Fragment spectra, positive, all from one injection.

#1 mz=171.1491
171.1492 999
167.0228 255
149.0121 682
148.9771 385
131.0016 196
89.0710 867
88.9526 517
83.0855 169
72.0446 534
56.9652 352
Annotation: Likely formula C9H18N2O ([M+H]+, ion C9H19N2O+). tR 6.4 min.

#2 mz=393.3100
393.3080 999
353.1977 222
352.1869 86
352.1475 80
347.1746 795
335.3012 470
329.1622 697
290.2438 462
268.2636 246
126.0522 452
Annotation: Best ion formula, uncertain: C21H42N2NaO3+. This scan alone may not settle the call. tR 6.4 min.

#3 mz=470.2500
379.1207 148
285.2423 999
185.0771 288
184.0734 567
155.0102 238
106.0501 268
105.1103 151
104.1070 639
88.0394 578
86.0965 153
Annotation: Likely the lipid LPS 14:0 (C20H40NO9P, [M+H]+). This scan alone may not settle the call. (p = 0.74). tR 6.4 min.
Peak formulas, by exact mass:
- m/z 285.2423 C17H33O3+ (loss of C3H8NO6P)
- m/z 184.0734 C5H15NO4P+
- m/z 155.0102 C3H8O5P+
- m/z 106.0501 C3H8NO3+
- m/z 104.1070 C5H14NO+
- m/z 88.0394 C3H6NO2+
- m/z 86.0965 C5H12N+

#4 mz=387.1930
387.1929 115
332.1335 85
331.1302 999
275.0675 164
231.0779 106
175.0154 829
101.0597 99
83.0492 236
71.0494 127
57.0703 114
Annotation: Best ion formula, uncertain: C21H27N2O5+. (p = 0.75). tR 6.4 min.
Peak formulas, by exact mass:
- m/z 387.1929 C21H27N2O5+ precursor
- m/z 331.1302 C17H19N2O5+ (loss of C4H8)
- m/z 275.0675 C13H11N2O5+ (loss of C8H16)
- m/z 101.0597 C5H9O2+
- m/z 83.0492 C5H7O+
- m/z 71.0494 C4H7O+
- m/z 57.0703 C4H9+

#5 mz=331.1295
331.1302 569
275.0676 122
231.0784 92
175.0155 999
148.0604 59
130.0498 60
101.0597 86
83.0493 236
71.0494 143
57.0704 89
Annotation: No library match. Candidate ion formulas, none certain: C12H24N2NaO5S+ 0.18. Precursor loses C4H8 to 275.0676. Fragments with one fitting formula: 130.0498 C5H8NO3+, 101.0597 C5H9O2+, 83.0493 C5H7O+, 71.0494 C4H7O+, 57.0704 C4H9+. tR 6.5 min.

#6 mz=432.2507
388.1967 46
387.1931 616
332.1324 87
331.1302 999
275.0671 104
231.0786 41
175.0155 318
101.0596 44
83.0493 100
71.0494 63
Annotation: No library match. Candidate ion formulas, none certain: C21H39NO6P+ 0.54. The first would be C21H38NO6P as [M+H]+. Assuming C21H39NO6P+: fragments: 387.1931 C19H32O6P+, 331.1302 C15H24O6P+, 275.0671 C11H16O6P+, 231.0786 C10H16O4P+, 175.0155 C6H8O4P+, 101.0596 C5H9O2+, 83.0493 C5H7O+, 71.0494 C4H7O+. Precursor loses C2H7N to 387.1931. tR 6.5 min.

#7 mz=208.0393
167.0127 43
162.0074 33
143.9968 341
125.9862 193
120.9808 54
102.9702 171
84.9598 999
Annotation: Probably not a sample metabolite as such: calcium adduct ion, CaC7H10N3O2+. (p = 0.80). tR 6.5 min.

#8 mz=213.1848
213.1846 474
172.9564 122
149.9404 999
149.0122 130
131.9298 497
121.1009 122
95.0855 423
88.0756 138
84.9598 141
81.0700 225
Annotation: Likely formula C13H24O2 ([M+H]+, ion C13H25O2+). Much of the strong signal is not assigned to this ion. tR 6.5 min.

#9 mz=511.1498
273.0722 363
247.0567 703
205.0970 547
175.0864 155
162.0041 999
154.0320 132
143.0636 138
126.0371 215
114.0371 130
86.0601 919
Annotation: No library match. No formula scored well. Fragments with one fitting formula: 86.0601 C4H8NO+. tR 6.5 min.

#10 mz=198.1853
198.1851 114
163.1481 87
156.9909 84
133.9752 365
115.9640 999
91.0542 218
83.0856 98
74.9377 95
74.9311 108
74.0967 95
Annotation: Ion formula C12H24NO+; adduct and structure open. Much of the strong signal is not assigned to this ion. tR 6.5 min.

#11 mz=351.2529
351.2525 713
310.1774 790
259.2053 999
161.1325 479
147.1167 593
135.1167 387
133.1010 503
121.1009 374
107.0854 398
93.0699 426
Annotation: Likely formula C21H34O4 ([M+H]+, ion C21H35O4+). (p = 0.92). tR 6.5 min.
Peak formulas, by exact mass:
- m/z 351.2525 C21H35O4+ precursor
- m/z 259.2053 C18H27O+ (loss of C3H8O3)
- m/z 161.1325 C12H17+ (loss of C9H18O4)
- m/z 147.1167 C11H15+
- m/z 135.1167 C10H15+
- m/z 133.1010 C10H13+
- m/z 121.1009 C9H13+
- m/z 107.0854 C8H11+
- m/z 93.0699 C7H9+

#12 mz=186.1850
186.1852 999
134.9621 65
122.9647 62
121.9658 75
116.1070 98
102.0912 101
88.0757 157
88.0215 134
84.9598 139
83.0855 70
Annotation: Likely formula C11H23NO ([M+H]+, ion C11H24NO+). tR 6.5 min.

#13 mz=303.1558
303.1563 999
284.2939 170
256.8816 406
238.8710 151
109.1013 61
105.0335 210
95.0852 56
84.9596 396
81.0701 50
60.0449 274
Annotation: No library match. No formula scored well. Fragments with one fitting formula: 109.1013 C8H13+, 95.0852 C7H11+, 81.0701 C6H9+, 60.0449 C2H6NO+. tR 6.6 min.

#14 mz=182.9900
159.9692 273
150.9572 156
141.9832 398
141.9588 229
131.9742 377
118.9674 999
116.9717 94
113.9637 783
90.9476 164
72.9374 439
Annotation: Reads as inorganic or metal-containing ion. (p = 0.80). tR 6.6 min.

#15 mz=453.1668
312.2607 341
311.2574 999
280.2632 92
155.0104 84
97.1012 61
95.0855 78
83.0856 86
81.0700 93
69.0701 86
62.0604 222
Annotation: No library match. No formula scored well. Fragments with one fitting formula: 97.1012 C7H13+, 95.0855 C7H11+, 83.0856 C6H11+, 81.0700 C6H9+, 69.0701 C5H9+, 62.0604 C2H8NO+. tR 6.6 min.

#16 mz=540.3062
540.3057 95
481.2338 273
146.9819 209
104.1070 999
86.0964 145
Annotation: Likely formula C26H48NO7P ([M+Na]+, ion C26H48NNaO7P+). Likely class: Glycerophospholipids. (p = 0.98). tR 6.6 min.
Peak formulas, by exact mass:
- m/z 540.3057 C26H48NNaO7P+ precursor
- m/z 481.2338 C23H39NaO7P+ (loss of C3H9N)
- m/z 146.9819 C2H5NaO4P+
- m/z 104.1070 C5H14NO+
- m/z 86.0964 C5H12N+

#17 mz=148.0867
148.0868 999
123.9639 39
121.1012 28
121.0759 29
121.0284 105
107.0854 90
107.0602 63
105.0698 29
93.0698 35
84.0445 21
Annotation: Ion formula C8H10N3+; adduct and structure open. This scan alone may not settle the call. tR 6.6 min.

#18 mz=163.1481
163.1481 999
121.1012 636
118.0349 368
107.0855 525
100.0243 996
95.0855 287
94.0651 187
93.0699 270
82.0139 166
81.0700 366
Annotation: Ion formula C12H19+; adduct and structure open. (p = 0.98). tR 6.6 min.
Peak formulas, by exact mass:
- m/z 163.1481 C12H19+ precursor
- m/z 121.1012 C9H13+ (loss of C3H6)
- m/z 107.0855 C8H11+ (loss of C4H8)
- m/z 95.0855 C7H11+ (loss of C5H8)
- m/z 93.0699 C7H9+ (loss of C5H10)
- m/z 81.0700 C6H9+ (loss of C6H10)

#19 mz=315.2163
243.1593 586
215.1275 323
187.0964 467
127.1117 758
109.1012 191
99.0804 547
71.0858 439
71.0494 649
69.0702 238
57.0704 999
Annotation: Best ion formula, uncertain: C17H31O5+. (p = 0.75). tR 6.6 min.
Peak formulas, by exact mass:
- m/z 243.1593 C13H23O4+ (loss of C4H8O)
- m/z 215.1275 C11H19O4+ (loss of C6H12O)
- m/z 187.0964 C9H15O4+ (loss of C8H16O)
- m/z 127.1117 C8H15O+ (loss of C9H16O4)
- m/z 109.1012 C8H13+
- m/z 99.0804 C6H11O+
- m/z 71.0858 C5H11+
- m/z 71.0494 C4H7O+
- m/z 69.0702 C5H9+
- m/z 57.0704 C4H9+

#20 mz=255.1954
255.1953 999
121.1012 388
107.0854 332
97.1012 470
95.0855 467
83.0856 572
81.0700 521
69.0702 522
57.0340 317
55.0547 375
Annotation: Tentatively 14-methoxy-14-oxotetradecanoic acid, COC(=O)CCCCCCCCCCCCC(=O)O or a related isomer (C15H28O4, [M+H-H2O]+). (p = 0.51). tR 6.6 min.
Ranked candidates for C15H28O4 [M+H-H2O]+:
- 14-methoxy-14-oxotetradecanoic acid, COC(=O)CCCCCCCCCCCCC(=O)O 37%
- none of these 63%
Peak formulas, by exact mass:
- m/z 255.1953 C15H27O3+ precursor
- m/z 121.1012 C9H13+ (loss of C6H14O3)
- m/z 107.0854 C8H11+ (loss of C7H16O3)
- m/z 97.1012 C7H13+ (loss of C8H14O3)
- m/z 95.0855 C7H11+ (loss of C8H16O3)
- m/z 83.0856 C6H11+ (loss of C9H16O3)
- m/z 81.0700 C6H9+ (loss of C9H18O3)
- m/z 69.0702 C5H9+ (loss of C10H18O3)
- m/z 57.0340 C3H5O+ (loss of C12H22O2)
- m/z 55.0547 C4H7+

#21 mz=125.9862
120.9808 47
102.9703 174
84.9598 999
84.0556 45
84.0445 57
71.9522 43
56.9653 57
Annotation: Probably not a sample metabolite as such: calcium adduct ion, CaC3H4NO2+. (p = 0.65). tR 6.6 min.

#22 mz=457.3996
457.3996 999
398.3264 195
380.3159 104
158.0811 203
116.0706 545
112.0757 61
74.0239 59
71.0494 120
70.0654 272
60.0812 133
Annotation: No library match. Candidate ion formulas, none certain: C26H53N2O4+ 0.65. The first would be C26H52N2O4 as [M+H]+. Assuming C26H53N2O4+: fragment formulas: 398.3264 C23H44NO4+, 380.3159 C23H42NO3+, 158.0811 C7H12NO3+, 116.0706 C5H10NO2+, 112.0757 C6H10NO+, 74.0239 C2H4NO2+, 71.0494 C4H7O+, 70.0654 C4H8N+, 60.0812 C3H10N+. Precursor loses C3H9N to 398.3264. tR 6.7 min.

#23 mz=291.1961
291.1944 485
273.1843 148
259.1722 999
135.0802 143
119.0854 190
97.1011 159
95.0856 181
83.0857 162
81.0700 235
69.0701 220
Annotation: Best ion formula, uncertain: C18H27O3+. This scan alone may not settle the call. (p = 0.87). tR 6.7 min.
Peak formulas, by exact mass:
- m/z 291.1944 C18H27O3+ precursor
- m/z 273.1843 C18H25O2+ (loss of H2O)
- m/z 135.0802 C9H11O+ (loss of C9H16O2)
- m/z 119.0854 C9H11+ (loss of C9H16O3)
- m/z 97.1011 C7H13+ (loss of C11H14O3)
- m/z 95.0856 C7H11+ (loss of C11H16O3)
- m/z 83.0857 C6H11+
- m/z 81.0700 C6H9+
- m/z 69.0701 C5H9+

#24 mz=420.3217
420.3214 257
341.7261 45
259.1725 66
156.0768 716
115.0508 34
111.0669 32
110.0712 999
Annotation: Tentatively the lipid FA 18:1 amide of histidine (C24H41N3O3, [M+H]+). (p = 0.59). tR 6.7 min.
Peak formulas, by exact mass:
- m/z 420.3214 C24H42N3O3+ precursor
- m/z 156.0768 C6H10N3O2+
- m/z 110.0712 C5H8N3+

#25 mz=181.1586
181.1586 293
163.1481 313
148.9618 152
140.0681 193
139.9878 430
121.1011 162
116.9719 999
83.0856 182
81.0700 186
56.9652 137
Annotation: Ion formula C12H21O+; adduct and structure open. Much of the strong signal is not assigned to this ion. tR 6.7 min.

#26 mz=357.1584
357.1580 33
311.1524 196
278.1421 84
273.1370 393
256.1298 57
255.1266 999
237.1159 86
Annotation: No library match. Candidate ion formulas, none certain: C15H25N4O4S+ 0.12. Precursor loses CH2O2 to 311.1524. tR 6.7 min.

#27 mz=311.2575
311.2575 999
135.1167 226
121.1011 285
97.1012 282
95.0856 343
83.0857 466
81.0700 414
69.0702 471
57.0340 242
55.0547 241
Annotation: Likely formula C19H36O4 ([M+H-H2O]+, ion C19H35O3+). (p = 0.89). tR 6.7 min.
Peak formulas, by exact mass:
- m/z 311.2575 C19H35O3+ precursor
- m/z 135.1167 C10H15+ (loss of C9H20O3)
- m/z 121.1011 C9H13+ (loss of C10H22O3)
- m/z 97.1012 C7H13+
- m/z 95.0856 C7H11+
- m/z 83.0857 C6H11+
- m/z 81.0700 C6H9+
- m/z 69.0702 C5H9+
- m/z 57.0340 C3H5O+
- m/z 55.0547 C4H7+

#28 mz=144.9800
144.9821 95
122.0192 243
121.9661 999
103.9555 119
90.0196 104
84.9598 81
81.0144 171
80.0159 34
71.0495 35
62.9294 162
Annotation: Reads as inorganic or metal-containing ion. This scan alone may not settle the call. (p = 0.78). tR 6.7 min.

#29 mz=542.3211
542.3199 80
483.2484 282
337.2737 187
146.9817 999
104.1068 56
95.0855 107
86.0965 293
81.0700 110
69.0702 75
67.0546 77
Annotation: Likely the lipid LPC 18:2 (C26H50NO7P, [M+Na]+). (p = 0.84). tR 6.8 min.
Peak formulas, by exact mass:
- m/z 542.3199 C26H50NNaO7P+ precursor
- m/z 483.2484 C23H41NaO7P+ (loss of C3H9N)
- m/z 337.2737 C21H37O3+
- m/z 146.9817 C2H5NaO4P+
- m/z 104.1068 C5H14NO+
- m/z 95.0855 C7H11+
- m/z 86.0965 C5H12N+
- m/z 81.0700 C6H9+
- m/z 69.0702 C5H9+
- m/z 67.0546 C5H7+

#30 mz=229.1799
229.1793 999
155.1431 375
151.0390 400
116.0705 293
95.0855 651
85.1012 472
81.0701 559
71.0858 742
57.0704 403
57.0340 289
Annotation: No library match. No formula scored well. Fragments with one fitting formula: 155.1431 C10H19O+, 95.0855 C7H11+, 85.1012 C6H13+, 81.0701 C6H9+, 71.0858 C5H11+, 57.0704 C4H9+, 57.0340 C3H5O+. tR 6.8 min.

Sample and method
Source given for the study: food fermentation metagenome
MS platform: Q Exactive
Preparation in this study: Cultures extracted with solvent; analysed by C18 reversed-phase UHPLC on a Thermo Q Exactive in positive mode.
Method: C18 RP-UHPLC positive, Q Exactive
Data set: cheese cultures - Jan 2018
